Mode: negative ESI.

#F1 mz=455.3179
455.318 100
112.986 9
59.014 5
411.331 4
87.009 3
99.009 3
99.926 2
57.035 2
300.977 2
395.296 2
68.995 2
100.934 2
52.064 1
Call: Low-mass fragments fit 99.009 C4H3O3-, 87.009 C3H3O3-, 59.014 C2H3O2-, 57.035 C3H5O-. Formula: undetermined. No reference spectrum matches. The spectrum may be mixed. Retention time: 3.4 min. Collision energy 28.

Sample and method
Sample origin: Mus musculus
Mass spectrometer: Thermo Q Exactive HF hybrid Orbitrap
Preparation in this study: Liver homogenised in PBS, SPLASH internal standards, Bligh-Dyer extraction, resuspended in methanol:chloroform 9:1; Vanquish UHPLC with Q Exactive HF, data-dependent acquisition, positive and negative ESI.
Medium: standard chow diet
Material: liver
Title: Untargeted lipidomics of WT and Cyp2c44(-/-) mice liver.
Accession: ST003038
